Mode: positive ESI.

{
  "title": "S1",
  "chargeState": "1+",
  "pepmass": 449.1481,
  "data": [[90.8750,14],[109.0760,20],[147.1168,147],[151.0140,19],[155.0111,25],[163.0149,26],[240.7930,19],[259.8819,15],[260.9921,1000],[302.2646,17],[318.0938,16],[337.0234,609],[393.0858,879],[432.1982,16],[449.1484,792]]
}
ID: Mass differences fit C4H8 to 393.0858. Fragments with one fitting formula: 147.1168 C11H15+. Candidate ion formulas, none certain: C21H26N2O7P+ 0.24. tR 10.0 min.

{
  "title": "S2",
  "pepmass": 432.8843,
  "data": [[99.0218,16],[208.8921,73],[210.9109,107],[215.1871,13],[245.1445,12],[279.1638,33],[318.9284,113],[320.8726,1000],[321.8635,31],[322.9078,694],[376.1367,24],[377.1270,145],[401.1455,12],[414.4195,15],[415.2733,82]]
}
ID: Likely inorganic or metal-containing ion. tR 10.1 min.

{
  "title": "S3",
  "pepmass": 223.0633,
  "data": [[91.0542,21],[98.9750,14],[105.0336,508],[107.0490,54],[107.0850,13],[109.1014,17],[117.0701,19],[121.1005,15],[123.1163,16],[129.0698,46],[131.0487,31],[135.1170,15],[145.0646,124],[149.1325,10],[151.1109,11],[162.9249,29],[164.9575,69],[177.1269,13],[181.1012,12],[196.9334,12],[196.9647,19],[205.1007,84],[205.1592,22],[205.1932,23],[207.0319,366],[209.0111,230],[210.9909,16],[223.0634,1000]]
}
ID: Likely siloxane background ion. This scan alone may not settle the call. tR 10.1 min.

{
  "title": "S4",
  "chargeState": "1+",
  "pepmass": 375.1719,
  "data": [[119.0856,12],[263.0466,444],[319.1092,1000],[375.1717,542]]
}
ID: Tentative composition C21H28O4P+. tR 10.2 min.
Peak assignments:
263.0466 C13H12O4P+
319.1092 C17H20O4P+ loss of C4H8
375.1717 C21H28O4P+ (precursor)

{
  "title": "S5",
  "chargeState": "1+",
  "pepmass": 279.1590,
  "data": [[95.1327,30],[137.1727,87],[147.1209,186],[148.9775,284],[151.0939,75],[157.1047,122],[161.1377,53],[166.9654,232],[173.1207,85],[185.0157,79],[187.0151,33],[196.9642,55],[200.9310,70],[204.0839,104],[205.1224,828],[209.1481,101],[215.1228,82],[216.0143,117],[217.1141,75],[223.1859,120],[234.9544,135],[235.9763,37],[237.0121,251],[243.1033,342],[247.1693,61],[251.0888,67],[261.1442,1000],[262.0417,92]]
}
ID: Tentative composition C16H23O4+. Much of the strong signal is not assigned to this ion. tR 10.2 min.

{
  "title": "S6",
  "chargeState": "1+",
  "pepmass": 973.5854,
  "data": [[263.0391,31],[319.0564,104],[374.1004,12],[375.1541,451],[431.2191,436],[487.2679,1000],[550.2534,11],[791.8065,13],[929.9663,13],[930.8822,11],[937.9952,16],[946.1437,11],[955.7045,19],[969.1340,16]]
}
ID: Tentative composition C58H87O8P2+. This scan alone may not settle the call. tR 10.4 min.
Chance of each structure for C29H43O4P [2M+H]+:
CC(C)(C)c1cc2c(c(C(C)(C)C)c1)OP(=O)(O)Oc1c(cc(C(C)(C)C)cc1C(C)(C)C)C2: 0.30
none of these: 0.70

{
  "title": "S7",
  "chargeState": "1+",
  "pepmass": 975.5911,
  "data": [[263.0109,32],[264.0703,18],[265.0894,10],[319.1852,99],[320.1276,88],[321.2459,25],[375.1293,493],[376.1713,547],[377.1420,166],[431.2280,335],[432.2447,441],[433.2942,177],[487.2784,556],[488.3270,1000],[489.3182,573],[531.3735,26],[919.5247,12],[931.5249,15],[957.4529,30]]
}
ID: Tentative composition C58H87O8P2+. What was isolated is the M+2 isotope of that ion. tR 10.5 min.

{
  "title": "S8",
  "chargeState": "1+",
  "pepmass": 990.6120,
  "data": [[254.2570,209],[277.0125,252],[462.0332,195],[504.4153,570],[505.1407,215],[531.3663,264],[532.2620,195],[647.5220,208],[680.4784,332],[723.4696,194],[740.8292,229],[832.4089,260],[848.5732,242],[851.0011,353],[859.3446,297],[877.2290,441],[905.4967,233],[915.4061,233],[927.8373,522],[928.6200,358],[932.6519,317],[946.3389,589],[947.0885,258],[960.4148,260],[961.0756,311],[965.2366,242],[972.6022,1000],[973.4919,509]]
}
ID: Tentative composition C58H90NO8P2+. Another ion of the same compound would help confirm this. tR 10.7 min.

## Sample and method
Organism or sample type: Homo sapiens
Instrument: LTQ Orbitrap Velos
Run details: material: cultured lung cells, lipid extract; strain: Calu-3; treatment: pandemic H1N1 influenza virus (Cal04); extract: MPLEx chloroform/methanol, organic phase (lipids); time: 12 h; method: lipidomics LC-MS/MS, positive mode, C18 column, LTQ Orbitrap Velos
Study: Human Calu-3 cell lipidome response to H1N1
